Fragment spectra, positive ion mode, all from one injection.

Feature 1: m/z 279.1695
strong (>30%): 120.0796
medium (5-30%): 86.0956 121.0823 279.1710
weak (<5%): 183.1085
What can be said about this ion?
C15H23N2O3+; most likely C15H22N2O3 as [M+H]+. No structure assigned. A better scan would help confirm this. Retention 165 s.
Assigned peaks: 86.0956 C5H12N+; 120.0796 C8H10N+; 279.1710 precursor

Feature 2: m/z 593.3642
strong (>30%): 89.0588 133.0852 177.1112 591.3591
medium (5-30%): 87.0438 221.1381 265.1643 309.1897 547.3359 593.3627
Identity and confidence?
Small ions: 89.0588 C4H9O2+, 87.0438 C4H7O2+. No confident formula. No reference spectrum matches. Retention 177 s.

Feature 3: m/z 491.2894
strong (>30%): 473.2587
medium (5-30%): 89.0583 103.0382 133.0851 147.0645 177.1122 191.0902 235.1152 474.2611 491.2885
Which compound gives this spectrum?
Best ion formula, uncertain: C28H44O5P+. The call may need more than this one scan. Retention 163 s.

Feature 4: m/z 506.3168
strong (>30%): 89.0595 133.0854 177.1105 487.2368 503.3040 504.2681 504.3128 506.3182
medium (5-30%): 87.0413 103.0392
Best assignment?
The ion is C21H48NO12+. A better scan would help confirm this. Retention 165 s.

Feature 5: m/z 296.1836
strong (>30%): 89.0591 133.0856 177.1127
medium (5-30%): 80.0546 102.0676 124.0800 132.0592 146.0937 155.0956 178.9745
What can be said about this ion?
Best ion formula, uncertain: C16H26NO4+. A better scan would help confirm this. Retention 178 s.

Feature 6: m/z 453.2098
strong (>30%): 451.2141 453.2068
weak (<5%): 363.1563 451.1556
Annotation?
The ion is C18H38KO10+. Another ion of the same compound would help confirm this. Some main peaks are unassigned, so the spectrum may be mixed. Retention 154 s.

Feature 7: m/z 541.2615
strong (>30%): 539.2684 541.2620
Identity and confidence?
Best ion formula, uncertain: C22H46KO12+. Another ion of the same compound would help confirm this. Retention 167 s.

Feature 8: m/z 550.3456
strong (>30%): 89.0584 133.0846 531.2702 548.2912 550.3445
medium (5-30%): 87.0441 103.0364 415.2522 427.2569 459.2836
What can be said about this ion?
Best ion formula, uncertain: C23H52NO13+. Retention 170 s.

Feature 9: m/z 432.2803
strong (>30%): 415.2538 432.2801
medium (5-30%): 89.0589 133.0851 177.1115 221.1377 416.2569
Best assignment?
[M+NH4]+ of C18H38O10, probably Nonaethylene glycol, OCCOCCOCCOCCOCCOCCOCCOCCOCCO. Class: Organooxygen compounds. Retention 155 s.
Ranked candidates for C18H38O10 [M+NH4]+: Nonaethylene glycol, OCCOCCOCCOCCOCCOCCOCCOCCOCCO 87%; other 13%
Assigned peaks: 89.0589 C4H9O2+ (*CCOCCO); 133.0851 C6H13O3+ (*CCOCCOCCO); 221.1377 C10H21O5+ (*CCOCCOCCOCCOCCO); 415.2538 C18H39O10+ loss of NH3; 432.2801 precursor

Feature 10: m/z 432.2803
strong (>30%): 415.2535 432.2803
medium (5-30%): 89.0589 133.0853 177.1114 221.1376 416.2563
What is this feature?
[M+NH4]+ of C18H38O10, probably Nonaethylene glycol, OCCOCCOCCOCCOCCOCCOCCOCCOCCO. Class: Organooxygen compounds. Retention 156 s.
Ranked candidates for C18H38O10 [M+NH4]+: Nonaethylene glycol, OCCOCCOCCOCCOCCOCCOCCOCCOCCO 87%; other 13%
Assigned peaks: 89.0589 C4H9O2+ (*CCOCCO); 133.0853 C6H13O3+ (*CCOCCOCCO); 221.1376 C10H21O5+ (*CCOCCOCCOCCOCCO); 415.2535 C18H39O10+ loss of NH3; 432.2803 precursor

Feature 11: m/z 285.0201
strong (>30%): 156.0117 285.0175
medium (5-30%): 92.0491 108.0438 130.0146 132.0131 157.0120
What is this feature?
[M+H]+ of C10H9ClN4O2S, probably Sulfachloropyridazine, Nc1ccc(S(=O)(=O)Nc2ccc(Cl)nn2)cc1. Class: Benzene and substituted derivatives. Retention 167 s.
Ranked candidates for C10H9ClN4O2S [M+H]+: Sulfachloropyridazine, Nc1ccc(S(=O)(=O)Nc2ccc(Cl)nn2)cc1 87%; Sulfaclozine, Nc1ccc(S(=O)(=O)Nc2cncc(Cl)n2)cc1 4%; other 9%
Assigned peaks: 92.0491 C6H6N+ (*c1ccc(N)cc1); 108.0438 C6H6NO+; 156.0117 C6H6NO2S+ (*S(=O)(=O)c1ccc(N)cc1); 285.0175 precursor

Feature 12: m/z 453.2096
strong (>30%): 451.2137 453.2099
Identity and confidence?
The ion is C18H38KO10+. Another ion of the same compound would help confirm this. Retention 155 s.

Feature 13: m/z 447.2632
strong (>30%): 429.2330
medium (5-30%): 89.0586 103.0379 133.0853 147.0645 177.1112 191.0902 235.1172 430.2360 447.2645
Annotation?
Small ions: 103.0379 C4H7O3+, 89.0586 C4H9O2+. No confident formula. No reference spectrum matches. Retention 158 s.

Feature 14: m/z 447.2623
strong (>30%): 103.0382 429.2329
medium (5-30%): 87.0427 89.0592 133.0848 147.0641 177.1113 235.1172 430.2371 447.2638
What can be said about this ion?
Small ions: 103.0382 C4H7O3+, 89.0592 C4H9O2+. No confident formula. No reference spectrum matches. Retention 156 s.

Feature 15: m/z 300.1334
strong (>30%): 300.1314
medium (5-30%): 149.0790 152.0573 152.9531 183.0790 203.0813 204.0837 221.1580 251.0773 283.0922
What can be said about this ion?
Best ion formula, uncertain: C16H18N3O3+. A better scan would help confirm this. Retention 175 s.

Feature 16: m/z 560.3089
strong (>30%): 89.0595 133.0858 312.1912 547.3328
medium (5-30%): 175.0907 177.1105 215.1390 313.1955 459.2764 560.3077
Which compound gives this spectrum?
C28H42N5O7+; most likely C28H41N5O7 as [M+H]+. No structure assigned. Class: Polypeptides. A better scan would help confirm this. Retention 171 s.
Ranked candidates for C28H41N5O7 [M+H]+: CC(C)C(NC(=O)C1CCCN1C(=O)C1CCCN1C(=O)C(NC(=O)C(N)Cc1ccccc1)C(C)O)C(=O)O (in silico) 19%; other 81%
Assigned peaks: 215.1390 C10H19N2O3+; 312.1912 C15H26N3O4+; 560.3077 precursor

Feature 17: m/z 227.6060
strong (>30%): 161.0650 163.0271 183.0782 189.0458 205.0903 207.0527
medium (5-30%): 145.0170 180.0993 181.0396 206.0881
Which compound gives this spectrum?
No confident formula. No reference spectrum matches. Retention 155 s.

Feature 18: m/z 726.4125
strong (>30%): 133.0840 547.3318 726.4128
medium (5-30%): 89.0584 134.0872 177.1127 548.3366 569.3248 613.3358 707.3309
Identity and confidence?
The ion is C30H64NO18+. A better scan would help confirm this. Retention 164 s.

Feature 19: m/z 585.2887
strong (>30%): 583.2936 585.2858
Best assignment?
Best ion formula, uncertain: C24H50KO13+. A better scan would help confirm this. Retention 172 s.

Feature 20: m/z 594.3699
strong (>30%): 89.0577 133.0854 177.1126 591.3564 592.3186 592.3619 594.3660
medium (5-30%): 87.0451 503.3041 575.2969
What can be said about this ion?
Best ion formula, uncertain: C25H56NO14+. A better scan would help confirm this. Retention 175 s.

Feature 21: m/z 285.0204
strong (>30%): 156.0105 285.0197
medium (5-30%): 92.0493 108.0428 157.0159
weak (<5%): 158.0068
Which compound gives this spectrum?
[M+H]+ of C10H9ClN4O2S, probably Sulfachloropyridazine, Nc1ccc(S(=O)(=O)Nc2ccc(Cl)nn2)cc1. Class: Benzene and substituted derivatives. Retention 166 s.
Ranked candidates for C10H9ClN4O2S [M+H]+: Sulfachloropyridazine, Nc1ccc(S(=O)(=O)Nc2ccc(Cl)nn2)cc1 89%; Sulfaclozine, Nc1ccc(S(=O)(=O)Nc2cncc(Cl)n2)cc1 4%; other 7%
Assigned peaks: 92.0493 C6H6N+ (*c1ccc(N)cc1); 108.0428 C4H4N4+•; 156.0105 C6H6NO2S+ (*S(=O)(=O)c1ccc(N)cc1); 285.0197 precursor

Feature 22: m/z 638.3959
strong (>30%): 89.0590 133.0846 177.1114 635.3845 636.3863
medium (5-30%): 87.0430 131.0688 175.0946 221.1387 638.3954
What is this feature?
C27H60NO15+; most likely C27H56O15 as [M+NH4]+. No structure assigned. Class: Organooxygen compounds. Retention 180 s.
Ranked candidates for C27H56O15 [M+NH4]+: OCCOCCOCCOCCOCCOCCOCCOCCOCCOCCOCCOCCOCCOCO (in silico) 6%; OCCOCCOCCOCCOCCOCCOCCOCCOCCOCCOCCOCCOCC(O)CO (in silico) 5%; other 89%
Assigned peaks: 87.0430 C4H7O2+; 89.0590 C4H9O2+; 133.0846 C6H13O3+; 221.1387 C10H21O5+; 638.3954 precursor

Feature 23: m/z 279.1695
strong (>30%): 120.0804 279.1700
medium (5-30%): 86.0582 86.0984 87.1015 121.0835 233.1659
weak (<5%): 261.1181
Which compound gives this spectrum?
C15H23N2O3+; most likely C15H22N2O3 as [M+H]+. No structure assigned. Class: Carboxylic acids and derivatives. A better scan would help confirm this. Retention 164 s.
Assigned peaks: 120.0804 C8H10N+; 233.1659 C14H21N2O+ loss of CH2O2; 279.1700 precursor

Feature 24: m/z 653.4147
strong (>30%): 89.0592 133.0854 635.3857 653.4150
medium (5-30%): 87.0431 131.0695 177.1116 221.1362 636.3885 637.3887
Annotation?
Small ions: 89.0592 C4H9O2+, 87.0431 C4H7O2+. No confident formula. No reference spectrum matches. Retention 180 s.

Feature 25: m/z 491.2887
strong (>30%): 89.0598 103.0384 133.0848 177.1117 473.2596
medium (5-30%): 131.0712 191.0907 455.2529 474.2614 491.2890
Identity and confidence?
Best ion formula, uncertain: C28H44O5P+. The call may need more than this one scan. Retention 162 s.

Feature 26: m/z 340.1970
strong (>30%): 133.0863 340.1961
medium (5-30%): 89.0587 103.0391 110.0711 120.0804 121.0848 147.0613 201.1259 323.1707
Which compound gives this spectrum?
Best ion formula, uncertain: C14H30NO8+. A better scan would help confirm this. Retention 158 s.

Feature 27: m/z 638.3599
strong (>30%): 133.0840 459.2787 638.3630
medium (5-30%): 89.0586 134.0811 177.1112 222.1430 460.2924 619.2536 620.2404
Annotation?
Small ions: 134.0811 C5H12NO3+, 89.0586 C4H9O2+. No confident formula. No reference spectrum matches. Retention 153 s.

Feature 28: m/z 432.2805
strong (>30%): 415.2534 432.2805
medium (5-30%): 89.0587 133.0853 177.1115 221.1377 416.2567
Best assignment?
[M+NH4]+ of C18H38O10, probably Nonaethylene glycol, OCCOCCOCCOCCOCCOCCOCCOCCOCCO. Class: Organooxygen compounds. Retention 154 s.
Ranked candidates for C18H38O10 [M+NH4]+: Nonaethylene glycol, OCCOCCOCCOCCOCCOCCOCCOCCOCCO 87%; other 13%
Assigned peaks: 89.0587 C4H9O2+ (*CCOCCO); 133.0853 C6H13O3+ (*CCOCCOCCO); 221.1377 C10H21O5+ (*CCOCCOCCOCCOCCO); 415.2534 C18H39O10+ loss of NH3; 432.2805 precursor

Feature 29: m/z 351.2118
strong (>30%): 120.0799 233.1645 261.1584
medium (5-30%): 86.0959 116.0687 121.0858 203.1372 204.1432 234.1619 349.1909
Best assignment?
Small ions: 120.0799 C8H10N+, 86.0959 C5H12N+. Formula candidates: C15H31N2O7+ 0.22. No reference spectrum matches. Retention 153 s.

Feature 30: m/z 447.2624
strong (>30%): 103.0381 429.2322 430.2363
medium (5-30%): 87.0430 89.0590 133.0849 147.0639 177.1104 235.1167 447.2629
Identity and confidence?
Small ions: 103.0381 C4H7O3+, 89.0590 C4H9O2+, 87.0430 C4H7O2+. No confident formula. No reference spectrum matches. Retention 157 s.

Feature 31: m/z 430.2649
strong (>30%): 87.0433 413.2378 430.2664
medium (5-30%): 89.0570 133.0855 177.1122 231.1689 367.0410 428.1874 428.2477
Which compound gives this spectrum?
Best ion formula, uncertain: C18H40NO10+. Another ion of the same compound would help confirm this. Retention 174 s.
Assigned peaks: 87.0433 C4H7O2+; 133.0855 C6H13O3+; 413.2378 C18H37O10+ loss of NH3; 430.2664 precursor

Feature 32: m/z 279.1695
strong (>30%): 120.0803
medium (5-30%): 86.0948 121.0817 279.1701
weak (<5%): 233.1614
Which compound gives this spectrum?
[M+H]+ of C15H22N2O3; a weak lead is H-Leu-Phe-OH, CC(C)CC(N)C(=O)NC(Cc1ccccc1)C(=O)O or something close to it. A better scan would help confirm this. Retention 164 s.
Ranked candidates for C15H22N2O3 [M+H]+: H-Leu-Phe-OH, CC(C)CC(N)C(=O)NC(Cc1ccccc1)C(=O)O 19%; H-Ile-Phe, CCC(C)C(N)C(=O)NC(Cc1ccccc1)C(=O)O 6%; other 75%
Assigned peaks: 120.0803 C8H10N+; 279.1701 precursor

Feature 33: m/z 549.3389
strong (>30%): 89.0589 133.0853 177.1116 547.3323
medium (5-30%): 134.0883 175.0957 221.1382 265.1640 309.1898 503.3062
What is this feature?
Small ions: 89.0589 C4H9O2+. No confident formula. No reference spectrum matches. Retention 173 s.

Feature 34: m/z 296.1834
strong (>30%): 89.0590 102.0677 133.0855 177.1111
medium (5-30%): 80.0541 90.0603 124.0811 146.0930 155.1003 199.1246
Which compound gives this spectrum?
Best ion formula, uncertain: C16H26NO4+. A better scan would help confirm this. Retention 176 s.

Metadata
Sample origin: Homo sapiens
MS platform: maXis
Study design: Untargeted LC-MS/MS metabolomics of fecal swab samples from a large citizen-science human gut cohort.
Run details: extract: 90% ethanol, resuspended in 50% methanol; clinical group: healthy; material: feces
Study: AmericanGut3K dataset
Tags: Fecal
